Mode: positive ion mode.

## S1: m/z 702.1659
91.055 = 21 C7H7+,
119.049 = 12 C8H7O+,
137.060 = 100 C8H9O2+,
153.018 = 88 C7H5O4+,
164.071 = 12 C9H10NO2+,
273.039 = 68 C14H9O6+,
301.034 = 11 C15H9O7+,
302.042 = 7,
303.050 = 36 C15H11O7+,
401.071 = 8 C16H17O12+,
437.086 = 7 C23H17O9+,
454.113 = 15 C23H20NO9+,
551.102 = 11,
702.164 = 20 C32H32NO17+ precursor
Likely formula C32H31NO17 ([M+H]+, ion C32H32NO17+). (p = 0.83). Energy setting: 27.5.

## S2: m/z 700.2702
96.081 = 13 C6H10N+,
110.097 = 21 C7H12N+,
120.081 = 16 C8H10N+,
138.091 = 34 C8H12NO+,
166.086 = 61 C9H12NO2+,
172.039 = 26 C10H6NO2+,
204.066 = 12 C11H10NO3+,
265.097 = 15 C16H13N2O2+,
293.092 = 12 C17H13N2O3+,
325.118 = 16 C18H17N2O4+,
341.113 = 15 C18H17N2O5+,
353.114 = 12 C19H17N2O5+,
506.192 = 100 C27H28N3O7+,
538.218 = 18 C28H32N3O8+
Best ion formula, uncertain: C34H42N3O13+. (p = 0.67). Energy setting: 27.5.

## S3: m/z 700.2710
96.081 = 12 C6H10N+,
110.097 = 20 C7H12N+,
120.081 = 14 C8H10N+,
138.091 = 31 C8H12NO+,
166.086 = 62 C9H12NO2+,
172.039 = 26 C10H6NO2+,
190.050 = 12 C10H8NO3+,
204.066 = 16 C11H10NO3+,
265.097 = 14 C16H13N2O2+,
293.092 = 15 C17H13N2O3+,
325.118 = 16 C18H17N2O4+,
341.113 = 14 C18H17N2O5+,
506.192 = 100 C27H28N3O7+,
538.218 = 21 C28H32N3O8+
Best ion formula, uncertain: C34H42N3O13+. (p = 0.67). Energy setting: 27.5.

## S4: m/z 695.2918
70.066 = 19 C4H8N+,
96.081 = 15 C6H10N+,
110.097 = 23 C7H12N+,
120.081 = 25 C8H10N+,
136.076 = 22 C8H10NO+,
138.091 = 37 C8H12NO+,
166.086 = 60 C9H12NO2+,
172.039 = 44 C10H6NO2+,
190.050 = 17 C10H8NO3+,
204.065 = 44 C11H10NO3+,
325.118 = 24 C18H17N2O4+,
506.192 = 100 C27H28N3O7+,
538.218 = 29 C28H32N3O8+,
627.245 = 18 C34H35N4O8+ (CH8O3 lost)
Likely formula C35H42N4O11 ([M+H]+, ion C35H43N4O11+). Class: Tetrapyrroles and derivatives. (p = 0.89). Energy setting: 27.5.

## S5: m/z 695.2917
110.097 = 29 C7H12N+,
120.081 = 31 C8H10N+,
122.060 = 20 C7H8NO+,
136.076 = 29 C8H10NO+,
138.091 = 44 C8H12NO+,
164.071 = 27 C9H10NO2+,
166.086 = 70 C9H12NO2+,
172.039 = 57 C10H6NO2+,
190.050 = 24 C10H8NO3+,
204.066 = 66 C11H10NO3+,
265.097 = 18 C16H13N2O2+,
325.118 = 32 C18H17N2O4+,
506.192 = 100 C27H28N3O7+,
538.218 = 30 C28H32N3O8+
Likely formula C35H42N4O11 ([M+H]+, ion C35H43N4O11+). (p = 0.84). Energy setting: 27.5.

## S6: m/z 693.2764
172.039 = 20 C10H6NO2+,
186.091 = 6 C12H12NO+,
203.118 = 7 C12H15N2O+,
204.066 = 27 C11H10NO3+,
214.086 = 11 C13H12NO2+,
215.081 = 5 C12H11N2O2+,
231.113 = 7 C13H15N2O2+,
255.113 = 5 C15H15N2O2+,
259.108 = 83 C14H15N2O3+,
273.123 = 7 C15H17N2O3+,
301.118 = 57 C16H17N2O4+,
319.129 = 100 C16H19N2O5+,
337.139 = 21 C16H21N2O6+,
675.265 = 8 C35H39N4O10+ (H2O lost)
Best ion formula, uncertain: C35H41N4O11+. (p = 0.71). Energy setting: 27.5.

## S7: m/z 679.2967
138.091 = 29 C8H12NO+,
166.086 = 70 C9H12NO2+,
204.065 = 28 C11H10NO3+,
263.118 = 31 C17H15N2O+,
279.113 = 27 C17H15N2O2+,
297.123 = 46 C17H17N2O3+,
309.123 = 27 C18H17N2O3+,
315.134 = 28 C17H19N2O4+,
325.119 = 30 C18H17N2O4+,
337.118 = 84 C19H17N2O4+,
464.220 = 65,
490.198 = 100 C27H28N3O6+,
522.224 = 64 C28H32N3O7+,
647.271 = 39 C34H39N4O9+ (CH4O lost)
[M+H]+ of C35H42N4O10; best candidate, uncertain: Hv-NCC-1, COC(=O)C1C(=O)c2c([nH]c(Cc3[nH]c(C=O)c(C)c3CCO)c2C)C1c1[nH]c(CC2NC(=O)C(C(O)CO)=C2C)c(C)c1CCC(=O)O. Class: Tetrapyrroles and derivatives. (p = 0.57). Energy setting: 27.5.
Ranked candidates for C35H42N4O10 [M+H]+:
  0.57 Hv-NCC-1, COC(=O)C1C(=O)c2c([nH]c(Cc3[nH]c(C=O)c(C)c3CCO)c2C)C1c1[nH]c(CC2NC(=O)C(C(O)CO)=C2C)c(C)c1CCC(=O)O
  0.43 something else

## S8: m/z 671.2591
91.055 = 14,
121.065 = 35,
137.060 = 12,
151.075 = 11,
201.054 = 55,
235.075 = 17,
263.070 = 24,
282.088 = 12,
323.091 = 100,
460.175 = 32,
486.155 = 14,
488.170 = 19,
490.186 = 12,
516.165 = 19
Small ions: 121.065 C8H9O+, 91.055 C7H7+. Energy setting: 27.5.

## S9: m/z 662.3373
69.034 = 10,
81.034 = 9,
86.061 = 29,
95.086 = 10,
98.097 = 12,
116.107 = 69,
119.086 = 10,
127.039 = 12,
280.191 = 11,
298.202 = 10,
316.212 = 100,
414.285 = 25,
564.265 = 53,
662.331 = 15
Tentative formulas, best first: C31H52NO14+ 0.64. Under C31H52NO14+: main product ions: 564.265 C25H42NO13+, 414.285 C22H40NO6+, 316.212 C16H30NO5+, 298.202 C16H28NO4+, 280.191 C16H26NO3+, 127.039 C6H7O3+, 119.086 C9H11+, 95.086 C7H11+, 81.034 C5H5O+, 69.034 C4H5O+. Energy setting: 27.5.

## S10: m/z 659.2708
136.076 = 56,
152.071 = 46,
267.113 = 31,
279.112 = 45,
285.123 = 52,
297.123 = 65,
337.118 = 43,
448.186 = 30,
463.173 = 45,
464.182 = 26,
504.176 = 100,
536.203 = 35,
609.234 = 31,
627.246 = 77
Precursor loses CH4O to 627.246. Small ions: 152.071 C8H10NO2+, 136.076 C8H10NO+. Often a marker: 136.076 (tyrosine immonium); isomers are possible. Tentative formulas, best first: C35H39N4O9+ 0.37. Energy setting: 27.5.

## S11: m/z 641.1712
85.029 = 6 C4H5O2+,
153.018 = 4 C7H5O4+,
229.050 = 3,
274.047 = 4,
285.039 = 3,
302.042 = 12 C15H10O7+•,
317.065 = 100 C16H13O7+,
479.118 = 11 C22H23O12+
Likely formula C28H32O17 ([M+H]+, ion C28H33O17+). Class: Flavonoids. (p = 0.99). Energy setting: 27.5.
Ranked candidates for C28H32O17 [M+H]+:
  0.30 Isorhamnetin 3-gentiobioside, COc1cc(-c2oc3cc(O)cc(O)c3c(=O)c2OC2OC(COC3OC(CO)C(O)C(O)C3O)C(O)C(O)C2O)ccc1O
  0.09 Isorhamnetin 3-sophoroside, COc1cc(-c2oc3cc(O)cc(O)c3c(=O)c2OC2OC(CO)C(O)C(O)C2OC2OC(CO)C(O)C(O)C2O)ccc1O
  0.03 RH-Mpap, COc1cc(O)c2c(=O)c(OC3OC(CO)C(O)C(O)C3OC3OC(CO)C(O)C(O)C3O)c(-c3ccc(O)c(O)c3)oc2c1
  0.58 something else

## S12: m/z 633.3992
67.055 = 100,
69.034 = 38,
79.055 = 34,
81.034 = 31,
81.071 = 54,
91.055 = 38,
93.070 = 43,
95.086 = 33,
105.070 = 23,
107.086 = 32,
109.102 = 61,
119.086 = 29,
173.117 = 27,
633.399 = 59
Small ions: 173.117 C9H17O3+, 119.086 C9H11+, 109.102 C8H13+, 107.086 C8H11+, 105.070 C8H9+, 95.086 C7H11+, 93.070 C7H9+, 91.055 C7H7+. Often a marker: 91.055 (benzyl or tropylium); isomers are possible. Energy setting: 27.5.

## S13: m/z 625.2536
121.065 = 24 C8H9O+,
201.055 = 8 C12H9O3+,
265.086 = 9 C17H13O3+,
279.066 = 11 C17H11O4+,
292.073 = 9,
293.081 = 9 C18H13O4+,
307.096 = 16 C19H15O4+,
308.068 = 10 C18H12O5+•,
319.060 = 17 C19H11O5+,
323.091 = 25 C19H15O5+,
325.107 = 41 C19H17O5+,
351.086 = 100 C20H15O6+,
462.191 = 17 C27H28NO6+,
488.169 = 9
[M+H]+ of C36H36N2O8; best candidate, uncertain: Grossamide or its isomer, COc1cc(C2Oc3c(OC)cc(C=CC(=O)NCCc4ccc(O)cc4)cc3C2C(=O)NCCc2ccc(O)cc2)ccc1O. (p = 0.52). Energy setting: 27.5.
Ranked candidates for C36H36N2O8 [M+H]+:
  0.52 Grossamide or its isomer, COc1cc(C2Oc3c(OC)cc(C=CC(=O)NCCc4ccc(O)cc4)cc3C2C(=O)NCCc2ccc(O)cc2)ccc1O
  0.03 COc1cc(C=C(C(=O)NCCc2ccc(O)cc2)C(=Cc2ccc(O)c(OC)c2)C(=O)NCCc2ccc(O)cc2)ccc1O
  0.45 something else

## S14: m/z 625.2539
121.065 = 36 C8H9O+,
201.055 = 15 C12H9O3+,
205.065 = 12 C15H9O+,
233.060 = 13 C16H9O2+,
250.062 = 11 C16H10O3+•,
265.086 = 19 C17H13O3+,
292.073 = 20 C18H12O4+•,
293.081 = 20 C18H13O4+,
307.096 = 32 C19H15O4+,
308.068 = 16 C18H12O5+•,
323.091 = 11 C19H15O5+,
325.107 = 100 C19H17O5+,
351.086 = 57 C20H15O6+,
462.191 = 33 C27H28NO6+
[M+H]+ of C36H36N2O8; best candidate, uncertain: Grossamide or its isomer, COc1cc(C2Oc3c(OC)cc(C=CC(=O)NCCc4ccc(O)cc4)cc3C2C(=O)NCCc2ccc(O)cc2)ccc1O. (p = 0.54). Energy setting: 27.5.
Ranked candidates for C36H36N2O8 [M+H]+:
  0.54 Grossamide or its isomer, COc1cc(C2Oc3c(OC)cc(C=CC(=O)NCCc4ccc(O)cc4)cc3C2C(=O)NCCc2ccc(O)cc2)ccc1O
  0.03 COc1cc(C=C(C(=O)NCCc2ccc(O)cc2)C(=Cc2ccc(O)c(OC)c2)C(=O)NCCc2ccc(O)cc2)ccc1O
  0.43 something else

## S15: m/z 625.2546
93.070 = 18 C7H9+,
103.055 = 13 C8H7+,
121.065 = 100 C8H9O+,
201.054 = 78,
237.091 = 12 C16H13O2+,
263.070 = 17 C17H11O3+,
265.086 = 28 C17H13O3+,
282.089 = 40 C17H14O4+•,
291.065 = 21 C18H11O4+,
297.112 = 18 C18H17O4+,
323.091 = 56 C19H15O5+,
364.118 = 19 C21H18NO5+,
460.175 = 63 C27H26NO6+,
488.170 = 87 C28H26NO7+
Tentatively Cannabisin D, COc1cc(C2c3cc(O)c(OC)cc3C=C(C(=O)NCCc3ccc(O)cc3)C2C(=O)NCCc2ccc(O)cc2)ccc1O or a related isomer (C36H36N2O8, [M+H]+). (p = 0.51). Energy setting: 27.5.
Ranked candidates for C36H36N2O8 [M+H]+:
  0.32 Cannabisin D, COc1cc(C2c3cc(O)c(OC)cc3C=C(C(=O)NCCc3ccc(O)cc3)C2C(=O)NCCc2ccc(O)cc2)ccc1O
  0.08 COc1cc(C2c3cc(O)c(OC)cc3C(=CC(=O)NCCc3ccc(O)cc3)C2C(=O)NCCc2ccc(O)cc2)ccc1O
  0.06 Grossamide or its isomer, COc1cc(C2Oc3c(OC)cc(C=CC(=O)NCCc4ccc(O)cc4)cc3C2C(=O)NCCc2ccc(O)cc2)ccc1O
  0.03 Heliotropamide, COc1cc(C=C2C(=O)N(CCc3ccc(O)cc3)C(c3ccc(O)c(OC)c3)C2C(=O)NCCc2ccc(O)cc2)ccc1O
  0.03 COc1cc(C=C(C(=O)NCCc2ccc(O)cc2)C(=Cc2ccc(O)c(OC)c2)C(=O)NCCc2ccc(O)cc2)ccc1O
  0.48 something else

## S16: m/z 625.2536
121.065 = 35 C8H9O+,
201.054 = 16 C12H9O3+,
205.065 = 12 C15H9O+,
233.060 = 12 C16H9O2+,
250.062 = 11 C16H10O3+•,
265.086 = 20 C17H13O3+,
292.073 = 20 C18H12O4+•,
293.081 = 24 C18H13O4+,
307.096 = 36 C19H15O4+,
308.068 = 19 C18H12O5+•,
323.091 = 12 C19H15O5+,
325.107 = 100 C19H17O5+,
351.086 = 46 C20H15O6+,
462.191 = 41 C27H28NO6+
Likely Grossamide or its isomer, COc1cc(C2Oc3c(OC)cc(C=CC(=O)NCCc4ccc(O)cc4)cc3C2C(=O)NCCc2ccc(O)cc2)ccc1O or a close isomer (C36H36N2O8, [M+H]+). Class: 2-arylbenzofuran flavonoids. (p = 0.82). Energy setting: 27.5.
Ranked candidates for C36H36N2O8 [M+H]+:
  0.35 Grossamide or its isomer, COc1cc(C2Oc3c(OC)cc(C=CC(=O)NCCc4ccc(O)cc4)cc3C2C(=O)NCCc2ccc(O)cc2)ccc1O
  0.05 COc1cc(C=C(C(=O)NCCc2ccc(O)cc2)C(=Cc2ccc(O)c(OC)c2)C(=O)NCCc2ccc(O)cc2)ccc1O
  0.03 COc1cc(O)cc(C2Oc3c(OC)cc(C=CC(=O)NCCc4ccc(O)cc4)cc3C2C(=O)NCCc2ccc(O)cc2)c1
  0.57 something else

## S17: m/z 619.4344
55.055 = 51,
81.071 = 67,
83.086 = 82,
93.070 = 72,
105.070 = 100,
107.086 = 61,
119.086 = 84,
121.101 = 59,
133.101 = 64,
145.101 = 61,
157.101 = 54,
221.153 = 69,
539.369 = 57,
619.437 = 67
Small ions: 157.101 C12H13+, 145.101 C11H13+, 133.101 C10H13+, 121.101 C9H13+, 119.086 C9H11+, 107.086 C8H11+, 105.070 C8H9+, 93.070 C7H9+. Energy setting: 27.5.

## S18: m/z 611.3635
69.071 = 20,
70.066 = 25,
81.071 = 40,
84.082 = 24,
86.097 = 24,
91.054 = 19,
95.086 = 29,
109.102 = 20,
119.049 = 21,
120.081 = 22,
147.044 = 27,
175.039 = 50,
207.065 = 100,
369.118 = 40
Small ions: 120.081 C8H10N+, 109.102 C8H13+, 95.086 C7H11+, 91.054 C7H7+, 86.097 C5H12N+. Often a marker: 120.081 (phenylalanine immonium), 91.054 (benzyl or tropylium), 86.097 (leucine or isoleucine immonium); isomers are possible. Energy setting: 27.5.

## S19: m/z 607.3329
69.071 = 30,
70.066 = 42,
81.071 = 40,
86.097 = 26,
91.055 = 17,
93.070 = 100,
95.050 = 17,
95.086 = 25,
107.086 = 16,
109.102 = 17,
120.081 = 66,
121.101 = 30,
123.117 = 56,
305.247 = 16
Small ions: 123.117 C9H15+, 121.101 C9H13+, 120.081 C8H10N+, 109.102 C8H13+, 107.086 C8H11+, 95.086 C7H11+, 95.050 C6H7O+, 93.070 C7H9+, 91.055 C7H7+. Often a marker: 120.081 (phenylalanine immonium), 91.055 (benzyl or tropylium); isomers are possible. Energy setting: 27.5.

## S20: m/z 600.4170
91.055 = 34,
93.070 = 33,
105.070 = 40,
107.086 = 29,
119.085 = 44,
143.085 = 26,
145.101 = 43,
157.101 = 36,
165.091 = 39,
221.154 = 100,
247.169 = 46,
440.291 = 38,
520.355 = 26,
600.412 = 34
Small ions: 165.091 C10H13O2+, 157.101 C12H13+, 145.101 C11H13+, 143.085 C11H11+, 119.085 C9H11+, 107.086 C8H11+, 105.070 C8H9+, 93.070 C7H9+. Energy setting: 27.5.

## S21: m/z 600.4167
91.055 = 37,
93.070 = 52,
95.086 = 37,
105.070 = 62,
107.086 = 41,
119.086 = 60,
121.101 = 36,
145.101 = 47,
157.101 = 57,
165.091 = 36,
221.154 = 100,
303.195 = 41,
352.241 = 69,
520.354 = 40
Small ions: 157.101 C12H13+, 145.101 C11H13+, 121.101 C9H13+, 119.086 C9H11+, 107.086 C8H11+, 105.070 C8H9+, 95.086 C7H11+, 93.070 C7H9+, 91.055 C7H7+. Often a marker: 91.055 (benzyl or tropylium); isomers are possible. Tentative formulas, best first: C36H59NO4P+ 0.08. Energy setting: 27.5.

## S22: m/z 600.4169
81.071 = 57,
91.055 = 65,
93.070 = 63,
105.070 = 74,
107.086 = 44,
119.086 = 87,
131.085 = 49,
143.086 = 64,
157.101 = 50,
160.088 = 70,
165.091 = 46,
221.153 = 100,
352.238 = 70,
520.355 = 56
Small ions: 157.101 C12H13+, 143.086 C11H11+, 131.085 C10H11+, 119.086 C9H11+, 107.086 C8H11+, 105.070 C8H9+, 93.070 C7H9+, 91.055 C7H7+. Often a marker: 91.055 (benzyl or tropylium); isomers are possible. Energy setting: 27.5.

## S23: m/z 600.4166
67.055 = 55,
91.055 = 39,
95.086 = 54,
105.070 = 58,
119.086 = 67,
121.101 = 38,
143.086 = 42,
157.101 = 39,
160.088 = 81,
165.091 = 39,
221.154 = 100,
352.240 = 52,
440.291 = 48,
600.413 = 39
Small ions: 165.091 C10H13O2+, 143.086 C11H11+, 121.101 C9H13+, 119.086 C9H11+, 105.070 C8H9+, 95.086 C7H11+, 91.055 C7H7+. Often a marker: 91.055 (benzyl or tropylium); isomers are possible. Energy setting: 27.5.

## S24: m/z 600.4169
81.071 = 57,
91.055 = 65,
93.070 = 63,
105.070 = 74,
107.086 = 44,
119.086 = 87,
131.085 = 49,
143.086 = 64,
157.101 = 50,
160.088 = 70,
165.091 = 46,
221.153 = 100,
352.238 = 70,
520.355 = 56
Small ions: 157.101 C12H13+, 143.086 C11H11+, 131.085 C10H11+, 119.086 C9H11+, 107.086 C8H11+, 105.070 C8H9+, 93.070 C7H9+, 91.055 C7H7+. Often a marker: 91.055 (benzyl or tropylium); isomers are possible. Energy setting: 27.5.

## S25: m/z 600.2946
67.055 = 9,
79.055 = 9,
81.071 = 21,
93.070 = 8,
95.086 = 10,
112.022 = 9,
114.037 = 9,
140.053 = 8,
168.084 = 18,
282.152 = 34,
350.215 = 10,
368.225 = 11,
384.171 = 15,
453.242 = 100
Small ions: 95.086 C7H11+, 93.070 C7H9+. Tentative formulas, best first: C28H46N3O9S+ 0.38. Energy setting: 27.5.

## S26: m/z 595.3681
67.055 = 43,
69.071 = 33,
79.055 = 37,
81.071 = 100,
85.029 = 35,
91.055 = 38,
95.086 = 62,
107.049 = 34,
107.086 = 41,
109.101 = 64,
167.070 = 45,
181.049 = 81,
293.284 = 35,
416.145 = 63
Small ions: 109.101 C8H13+, 107.086 C8H11+, 107.049 C7H7O+, 95.086 C7H11+, 85.029 C4H5O2+. Energy setting: 27.5.

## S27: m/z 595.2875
55.055 = 10 C4H7+,
67.055 = 32 C5H7+,
69.071 = 9 C5H9+,
79.055 = 18 C6H7+,
81.034 = 11 C5H5O+,
81.071 = 33 C6H9+,
91.054 = 10 C7H7+,
93.070 = 21 C7H9+,
95.086 = 29 C7H11+,
98.985 = 28 H4O4P+,
107.086 = 10 C8H11+,
109.102 = 11 C8H13+,
261.037 = 9 C6H14O9P+,
335.258 = 100 C21H35O3+
Tentatively the lipid LPI 18:3 (C27H47O12P, [M+H]+). (p = 0.64). Energy setting: 27.5.

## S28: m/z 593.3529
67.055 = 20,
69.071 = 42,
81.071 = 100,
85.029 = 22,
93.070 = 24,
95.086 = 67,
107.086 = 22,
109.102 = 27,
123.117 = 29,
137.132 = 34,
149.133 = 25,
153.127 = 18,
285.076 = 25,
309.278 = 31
Small ions: 153.127 C10H17O+, 149.133 C11H17+, 137.132 C10H17+, 123.117 C9H15+, 109.102 C8H13+, 107.086 C8H11+, 95.086 C7H11+, 93.070 C7H9+. Energy setting: 27.5.

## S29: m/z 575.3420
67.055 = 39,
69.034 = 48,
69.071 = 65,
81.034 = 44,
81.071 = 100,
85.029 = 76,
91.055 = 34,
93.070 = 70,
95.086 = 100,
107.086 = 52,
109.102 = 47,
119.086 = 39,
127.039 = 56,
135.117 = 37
Small ions: 135.117 C10H15+, 127.039 C6H7O3+, 119.086 C9H11+, 109.102 C8H13+, 107.086 C8H11+, 95.086 C7H11+, 93.070 C7H9+, 91.055 C7H7+, 81.034 C5H5O+. Often a marker: 91.055 (benzyl or tropylium); isomers are possible. Energy setting: 27.5.

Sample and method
Species named by the depositors: Portulaca oleracea
MS platform: Q Exactive
Title: Reference metabolome of Portulaca oleracea, several tissues, redundant spectra removed
